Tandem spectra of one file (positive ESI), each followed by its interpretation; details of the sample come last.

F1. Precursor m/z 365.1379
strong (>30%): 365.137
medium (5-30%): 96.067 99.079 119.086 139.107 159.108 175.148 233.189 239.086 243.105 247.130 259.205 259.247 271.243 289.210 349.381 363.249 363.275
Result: Ion formula probably C20H22NaO5+. This ion alone may not settle the call. Retention 442 s.

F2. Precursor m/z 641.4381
strong (>30%): 435.329 453.342 [C24H45N4O4+ (C11H12N2O lost)] 623.436 639.464 641.438 [C35H57N6O5+ (precursor)]
medium (5-30%): 159.117 [C12H15+] 169.084 179.140 187.143 [C9H19N2O2+] 213.165 [C16H21+] 223.147 [C17H19+] 229.156 357.712 407.334 419.349 438.364 [C20H48N5O5+] 624.433 625.475
Result: Ion formula probably C35H57N6O5+. Retention 446 s.
Structure candidates for C35H56N6O5 [M+H]+, most likely first: CC(=O)Nc1nnn(C2CC34COCC(C)(C2OCCN)C3CCC2C4=CCC3(C)C(C(=O)O)C(C)(C(C)C(C)C)CCC23C)n1, p=20%; CC(=O)Nc1nnn(C2CC3(C)COCC4(C5=CCC6(C)C(C(=O)O)C(C)(C(C)C(C)C)CCC6(C)C5CCC34)C2OCCN)n1, p=8%; other, p=72%

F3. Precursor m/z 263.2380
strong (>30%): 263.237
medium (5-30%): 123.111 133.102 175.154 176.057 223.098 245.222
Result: Composition C18H31O+; not identified further. A better scan would help confirm this. Retention 443 s.

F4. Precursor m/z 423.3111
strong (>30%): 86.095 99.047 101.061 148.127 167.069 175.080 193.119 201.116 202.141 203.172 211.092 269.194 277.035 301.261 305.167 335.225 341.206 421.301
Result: Low-mass fragments fit 101.061 C5H9O2+, 86.095 C5H12N+. Possible markers: 86.095 (leucine or isoleucine immonium). Formula: undetermined. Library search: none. Retention 454 s.

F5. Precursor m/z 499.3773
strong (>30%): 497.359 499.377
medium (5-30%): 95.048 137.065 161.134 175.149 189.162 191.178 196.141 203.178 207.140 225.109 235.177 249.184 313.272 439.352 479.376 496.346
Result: Composition C32H51O4+; not identified further. Retention 454 s.

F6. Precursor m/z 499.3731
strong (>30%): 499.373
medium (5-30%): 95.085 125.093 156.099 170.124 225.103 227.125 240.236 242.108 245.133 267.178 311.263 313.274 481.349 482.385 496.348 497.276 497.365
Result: Formula: undetermined. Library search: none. Retention 448 s.

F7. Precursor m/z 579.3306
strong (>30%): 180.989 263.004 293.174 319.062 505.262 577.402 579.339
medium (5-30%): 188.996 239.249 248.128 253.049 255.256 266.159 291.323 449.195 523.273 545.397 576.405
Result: Ion formula probably C28H52O10P+. A better scan would help confirm this. Retention 453 s.

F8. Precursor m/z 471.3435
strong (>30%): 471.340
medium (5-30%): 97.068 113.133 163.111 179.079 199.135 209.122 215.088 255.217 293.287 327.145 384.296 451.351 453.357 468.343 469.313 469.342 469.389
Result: Low-mass fragments fit 113.133 C8H17+. Formula: undetermined. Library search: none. Retention 453 s.

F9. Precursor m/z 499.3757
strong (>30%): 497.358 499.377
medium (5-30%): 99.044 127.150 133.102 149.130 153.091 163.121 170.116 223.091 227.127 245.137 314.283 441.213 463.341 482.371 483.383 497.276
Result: Ion formula probably C32H51O4+. A better scan would help confirm this. Retention 449 s.

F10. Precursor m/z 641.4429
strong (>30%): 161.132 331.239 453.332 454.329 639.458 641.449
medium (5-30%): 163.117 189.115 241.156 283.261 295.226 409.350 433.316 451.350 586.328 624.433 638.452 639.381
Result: Low-mass fragments fit 161.132 C12H17+. Formula: undetermined. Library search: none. Retention 453 s.

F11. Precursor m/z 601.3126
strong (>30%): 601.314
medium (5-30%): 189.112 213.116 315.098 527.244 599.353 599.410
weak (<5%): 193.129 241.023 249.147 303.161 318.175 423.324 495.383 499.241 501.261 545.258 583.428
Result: Ion formula probably C28H51NaO10P+. A better scan would help confirm this. Retention 453 s.

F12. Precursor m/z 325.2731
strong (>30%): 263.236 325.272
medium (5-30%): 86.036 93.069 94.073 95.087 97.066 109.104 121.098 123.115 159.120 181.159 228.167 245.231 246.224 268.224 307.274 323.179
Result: C20H37O3+; most likely C20H36O3 as [M+H]+. No structure assigned. Retention 446 s.

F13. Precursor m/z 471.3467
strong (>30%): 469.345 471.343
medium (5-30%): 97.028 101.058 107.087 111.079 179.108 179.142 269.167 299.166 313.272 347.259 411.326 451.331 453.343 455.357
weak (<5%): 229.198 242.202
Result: Ion formula probably C30H47O4+. Retention 454 s.

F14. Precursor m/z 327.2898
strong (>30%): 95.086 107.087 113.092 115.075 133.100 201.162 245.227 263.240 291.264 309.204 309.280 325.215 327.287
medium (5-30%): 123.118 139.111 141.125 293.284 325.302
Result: Ion formula probably C20H39O3+. Retention 442 s.

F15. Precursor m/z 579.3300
strong (>30%): 180.989 [C4H6O6P+] 235.000 [C7H8O7P+] 262.995 449.198 579.331 [C28H52O10P+ (precursor)]
medium (5-30%): 216.990 [C7H6O6P+] 237.052 244.985 [C8H6O7P+] 264.000 291.060 293.116 319.060 375.123 393.129 [C16H26O9P+ (C12H26O lost)] 505.255 [C24H42O9P+ (C4H10O lost)] 506.261 523.271 577.404
Result: C28H52O10P+; most likely C28H51O10P as [M+H]+. No structure assigned. A better scan would help confirm this. Retention 451 s.
Structure candidates for C28H51O10P [M+H]+, most likely first: CCCCOC(=O)CC(C(=O)OCCCC)P(=O)(OCCCC)C(CC(=O)OCCCC)C(=O)OCCCC (in silico), p=13%; other, p=87%

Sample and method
MS platform: maXis
Run type: blank
Project: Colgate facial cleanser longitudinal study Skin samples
Tags: Facial cleanser, skin, temporal
